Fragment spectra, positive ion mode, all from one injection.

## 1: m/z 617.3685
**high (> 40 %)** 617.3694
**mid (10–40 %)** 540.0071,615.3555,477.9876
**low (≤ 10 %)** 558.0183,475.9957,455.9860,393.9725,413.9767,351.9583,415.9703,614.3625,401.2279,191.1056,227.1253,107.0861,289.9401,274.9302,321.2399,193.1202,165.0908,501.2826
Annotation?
Fragments with one fitting formula: 165.0908 C10H13O2+. No formula scored well. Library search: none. Retention time: 450 s.

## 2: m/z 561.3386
**high (> 40 %)** 561.3393 [precursor],559.3272
**mid (10–40 %)** 345.2029 [C19H30NaO4+]
**low (≤ 10 %)** 125.0951 [C8H13O+],445.2538 [C24H38NaO6+],363.2118 [C19H32NaO5+],447.2710,387.2152,347.2198 [C21H31O4+],227.1259,503.2967,403.2411,419.2379 [C22H36NaO6+],291.1561 [C15H24NaO4+],505.3098,558.3420,191.1035 [C10H16NaO2+],319.1864 [C17H28NaO4+],165.0872 [C8H14NaO2+],375.2128 [C20H32NaO5+],171.1001 [C9H15O3+],277.1762 [C15H26NaO3+]
Annotation?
Ion formula probably C30H50NaO8+. Retention time: 451 s.

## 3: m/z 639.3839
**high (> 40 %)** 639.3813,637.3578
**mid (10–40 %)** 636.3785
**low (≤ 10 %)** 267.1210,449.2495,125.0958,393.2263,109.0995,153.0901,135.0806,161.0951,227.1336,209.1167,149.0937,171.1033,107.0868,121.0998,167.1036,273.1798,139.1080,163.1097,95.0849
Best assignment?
Fragments with one fitting formula: 135.0806 C9H11O+, 125.0958 C8H13O+, 95.0849 C7H11+. No formula scored well. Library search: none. Retention time: 452 s.

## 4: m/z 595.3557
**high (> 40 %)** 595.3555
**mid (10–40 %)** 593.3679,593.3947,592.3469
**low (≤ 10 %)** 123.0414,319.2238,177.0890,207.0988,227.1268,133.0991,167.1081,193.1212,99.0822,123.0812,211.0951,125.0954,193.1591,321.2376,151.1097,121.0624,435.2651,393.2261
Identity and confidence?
Fragments with one fitting formula: 125.0954 C8H13O+. No formula scored well. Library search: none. Retention time: 452 s.

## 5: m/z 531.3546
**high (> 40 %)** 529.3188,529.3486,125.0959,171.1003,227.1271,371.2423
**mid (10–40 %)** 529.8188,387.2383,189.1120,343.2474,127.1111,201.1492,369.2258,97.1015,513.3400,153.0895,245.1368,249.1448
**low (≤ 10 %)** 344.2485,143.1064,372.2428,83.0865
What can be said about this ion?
Fragments with one fitting formula: 143.1064 C8H15O2+, 127.1111 C8H15O+, 125.0959 C8H13O+, 97.1015 C7H13+. No formula scored well. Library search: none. Retention time: 453 s.

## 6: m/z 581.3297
**high (> 40 %)** 581.3295 [precursor]
**mid (10–40 %)** 393.2253 [C22H33O6+],579.3151,211.0937 [C9H16NaO4+]
**low (≤ 10 %)** 437.2141 [C21H34NaO8+],394.2274,371.2435,227.1261,171.1011 [C9H15O3+],125.0953 [C8H13O+],391.2065 [C20H32NaO6+],438.2204,189.1122 [C9H17O4+],578.3729,372.2460,127.1114 [C8H15O+],249.1084 [C12H18NaO4+],212.0973,97.1009,167.1045,107.0866,392.2151
Which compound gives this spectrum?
Ion formula probably C29H50NaO10+. Retention time: 455 s.

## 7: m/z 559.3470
**high (> 40 %)** 227.1272 [C12H19O4+],371.2419 [C20H35O6+],171.1014 [C9H15O3+],125.0957 [C8H13O+],397.2208 [C21H33O7+]
**mid (10–40 %)** 189.1118 [C9H17O4+],415.2311 [C21H35O8+],541.3373 [C29H49O9+ loss of H2O],127.1113 [C8H15O+],97.1014 [C7H13+],372.2462,228.1303
**low (≤ 10 %)** 153.0909 [C9H13O2+],398.2260,557.3340,245.1369 [C12H21O5+],542.3402,416.2354,172.1051,201.1467,135.0801 [C9H11O+],353.2300 [C20H33O5+]
Annotation?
Ion formula probably C29H51O10+. Retention time: 455 s.

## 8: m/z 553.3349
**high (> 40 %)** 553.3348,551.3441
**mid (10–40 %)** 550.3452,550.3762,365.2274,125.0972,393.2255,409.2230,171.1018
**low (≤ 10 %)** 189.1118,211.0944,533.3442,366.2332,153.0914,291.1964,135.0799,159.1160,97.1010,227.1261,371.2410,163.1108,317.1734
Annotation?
Ion formula probably C28H50NaO9+. This scan alone may not settle the call. Retention time: 455 s.

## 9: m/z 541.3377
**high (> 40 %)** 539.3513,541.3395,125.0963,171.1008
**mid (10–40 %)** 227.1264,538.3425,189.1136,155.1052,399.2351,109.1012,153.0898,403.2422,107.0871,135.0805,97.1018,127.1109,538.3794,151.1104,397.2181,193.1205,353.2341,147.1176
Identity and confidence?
Fragments with one fitting formula: 135.0805 C9H11O+, 125.0963 C8H13O+, 109.1012 C8H13+. No formula scored well. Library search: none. Retention time: 456 s.

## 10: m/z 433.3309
**high (> 40 %)** 255.2104 [C19H27+],273.2205 [C19H29O+]
**mid (10–40 %)** 256.2136,274.2240,415.3216,161.1319 [C12H17+],147.1167 [C11H15+]
**low (≤ 10 %)** 159.1162 [C12H15+],173.1328 [C13H17+],433.3300 [precursor],430.3202,416.3244,133.1010 [C10H13+],357.2779 [C24H37O2+ loss of C3H8O2],145.1006 [C11H13+],431.2751,121.1009,113.0600,187.1468,199.1490,257.2182,215.1782
What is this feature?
Tentatively Barbourgenin, CC1C2C(CC3C4CCC5CC(O)CCC5(C)C4CCC32C)OC12CCC(CO)CO2 or a related isomer (C27H44O4, [M+H]+). Retention time: 457 s.

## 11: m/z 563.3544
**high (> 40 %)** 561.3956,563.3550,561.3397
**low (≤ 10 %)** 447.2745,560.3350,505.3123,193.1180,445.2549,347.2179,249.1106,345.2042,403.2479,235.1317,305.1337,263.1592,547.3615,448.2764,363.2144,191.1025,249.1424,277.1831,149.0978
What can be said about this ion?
C30H52NaO8+; most likely C30H52O8 as [M+Na]+. No structure assigned. Retention time: 460 s.

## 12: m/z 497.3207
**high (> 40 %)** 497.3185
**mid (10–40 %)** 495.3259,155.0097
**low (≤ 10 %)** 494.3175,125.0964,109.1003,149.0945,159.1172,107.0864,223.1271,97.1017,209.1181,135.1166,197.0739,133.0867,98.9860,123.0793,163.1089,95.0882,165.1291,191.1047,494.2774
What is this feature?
Fragments with one fitting formula: 135.1166 C10H15+, 125.0964 C8H13O+, 109.1003 C8H13+. No formula scored well. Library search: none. Retention time: 462 s.

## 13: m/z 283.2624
**high (> 40 %)** 135.1165 [C10H15+],93.0703 [C7H9+],121.1010 [C9H13+],107.0852 [C8H11+],95.0857 [C7H11+],83.0860 [C6H11+],149.1321 [C11H17+],97.1013 [C7H13+],97.0649 [C6H9O+],81.0706 [C6H9+],69.0710
**mid (10–40 %)** 109.1011 [C8H13+],163.1471,111.0804 [C7H11O+],125.0958 [C8H13O+],79.0550 [C6H7+],139.1111 [C9H15O+],177.1629,153.1265 [C10H17O+],91.0545 [C7H7+],247.2411 [C18H31+ loss of 2 H2O],191.1784
Which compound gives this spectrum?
C18H35O2+; most likely C18H34O2 as [M+H]+. No structure assigned. Class: Fatty Acyls. Retention time: 463 s.

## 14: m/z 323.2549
**high (> 40 %)** 135.1166 [C10H15+],149.1333,121.1011 [C9H13+],95.0860 [C7H11+],247.2417 [C18H31+ loss of H5NaO3],107.0858 [C8H11+],163.1479 [C12H19+],83.0862 [C6H11+],97.1023,109.1000 [C8H13+],177.1644,323.2559 [precursor],153.1266 [C10H17O+]
**mid (10–40 %)** 81.0707,125.0949 [C8H13O+],93.0704 [C7H9+],111.0800 [C7H11O+],139.1109 [C9H15O+],167.1425 [C11H19O+],97.0644 [C6H9O+],265.2513 [C18H33O+ loss of H3NaO2],191.1793
Annotation?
Ion formula probably C18H36NaO3+. Retention time: 464 s.
Structure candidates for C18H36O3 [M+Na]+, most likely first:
24% 18-hydroxyoctadecanoic acid, O=C(O)CCCCCCCCCCCCCCCCCO
11% 10(S)-Hydroxyoctadecanoic acid, CCCCCCCCC(O)CCCCCCCCC(=O)O
4% 9-hydroxy-octadecanoate, CCCCCCCCCC(O)CCCCCCCC(=O)O
4% 11-Hydroxystearic acid, CCCCCCCC(O)CCCCCCCCCC(=O)O
57% something else

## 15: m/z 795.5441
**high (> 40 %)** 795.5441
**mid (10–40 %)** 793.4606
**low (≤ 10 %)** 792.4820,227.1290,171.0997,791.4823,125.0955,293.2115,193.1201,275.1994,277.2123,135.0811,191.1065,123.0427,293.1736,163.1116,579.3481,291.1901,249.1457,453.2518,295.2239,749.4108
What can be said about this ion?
Fragments with one fitting formula: 163.1116 C11H15O+, 125.0955 C8H13O+. No formula scored well. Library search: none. Retention time: 470 s.

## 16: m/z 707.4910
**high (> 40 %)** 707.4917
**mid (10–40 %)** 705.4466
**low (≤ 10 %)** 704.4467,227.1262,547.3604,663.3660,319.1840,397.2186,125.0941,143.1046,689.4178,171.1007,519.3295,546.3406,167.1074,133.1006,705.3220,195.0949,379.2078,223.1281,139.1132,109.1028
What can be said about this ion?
Fragments with one fitting formula: 133.1006 C10H13+. No formula scored well. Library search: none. Retention time: 473 s.

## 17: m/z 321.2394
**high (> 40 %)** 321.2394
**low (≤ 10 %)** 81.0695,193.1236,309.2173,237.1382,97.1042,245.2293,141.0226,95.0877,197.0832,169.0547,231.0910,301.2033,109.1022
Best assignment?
Composition C18H34NaO3+; not identified further. Another ion of the same compound would help confirm this. Retention time: 475 s.

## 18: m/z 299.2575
**high (> 40 %)** 141.1270 [C9H17O+],81.0706,123.1166 [C9H15+],95.0857 [C7H11+],109.1008 [C8H13+]
**mid (10–40 %)** 71.0866,107.0855 [C8H11+],79.0547 [C6H7+],133.1010 [C10H13+],97.1011 [C7H13+],147.1170 [C11H15+],83.0862 [C6H11+],119.0852 [C9H11+],121.1009 [C9H13+],161.1326 [C12H17+],93.0700 [C7H9+],105.0698 [C8H9+],169.1583 [C11H21O+],137.1321 [C10H17+],91.0547 [C7H7+],67.0555,253.2516 [C17H33O+ loss of CH2O2]
Best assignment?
Tentatively 10-Oxooctadecanoic acid, CCCCCCCCC(=O)CCCCCCCCC(=O)O (C18H34O3, [M+H]+). Class: Fatty Acyls. Retention time: 476 s.
Structure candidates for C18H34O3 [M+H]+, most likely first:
65% 10-Oxooctadecanoic acid, CCCCCCCCC(=O)CCCCCCCCC(=O)O
35% something else

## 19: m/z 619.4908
**high (> 40 %)** 321.2394 [C18H34NaO3+]
**mid (10–40 %)** 322.2428
**low (≤ 10 %)** 323.2455,540.0067
Which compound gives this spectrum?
Ion formula probably C36H68NaO6+. Retention time: 477 s.

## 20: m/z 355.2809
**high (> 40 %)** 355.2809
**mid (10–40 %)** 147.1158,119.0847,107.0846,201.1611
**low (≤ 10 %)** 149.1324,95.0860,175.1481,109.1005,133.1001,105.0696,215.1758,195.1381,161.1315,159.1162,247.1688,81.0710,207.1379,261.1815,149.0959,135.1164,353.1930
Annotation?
Fragments with one fitting formula: 149.1324 C11H17+, 149.0959 C10H13O+, 147.1158 C11H15+, 135.1164 C10H15+, 133.1001 C10H13+, 119.0847 C9H11+, 109.1005 C8H13+, 107.0846 C8H11+, 105.0696 C8H9+. No formula scored well. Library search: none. Retention time: 480 s.

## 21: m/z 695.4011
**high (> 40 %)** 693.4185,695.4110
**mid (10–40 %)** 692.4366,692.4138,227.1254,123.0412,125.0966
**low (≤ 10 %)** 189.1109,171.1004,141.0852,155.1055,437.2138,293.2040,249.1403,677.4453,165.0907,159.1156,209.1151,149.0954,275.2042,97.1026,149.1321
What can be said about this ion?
Fragments with one fitting formula: 149.1321 C11H17+, 149.0954 C10H13O+. No formula scored well. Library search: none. Retention time: 481 s.

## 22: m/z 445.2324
**high (> 40 %)** 443.3341,445.2321 [precursor]
**mid (10–40 %)** 389.1695 [C16H31NaO7P+ loss of C4H8],259.0330 [C8H13NaO6P+],315.0957 [C12H21NaO6P+],179.0673 [C8H12NaO3+],333.1071 [C12H23NaO7P+]
**low (≤ 10 %)** 343.1636 [C15H29NaO5P+],371.1609,287.1022 [C11H21NaO5P+],390.1736,316.1004,177.0273,180.0699,277.0446,345.1796,334.1097,344.1685,159.0165,231.0400,197.0778,233.0897
Annotation?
Ion formula probably C20H39NaO7P+. Class: Organic phosphonic acids and derivatives. Retention time: 482 s.

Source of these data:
Organism: Homo sapiens
Mass spectrometer: maXis
Study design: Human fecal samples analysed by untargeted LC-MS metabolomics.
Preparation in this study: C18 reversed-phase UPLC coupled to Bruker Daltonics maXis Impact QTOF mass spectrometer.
Material: feces
Method: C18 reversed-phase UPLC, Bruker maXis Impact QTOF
Dataset: ONR - Human- QTOF
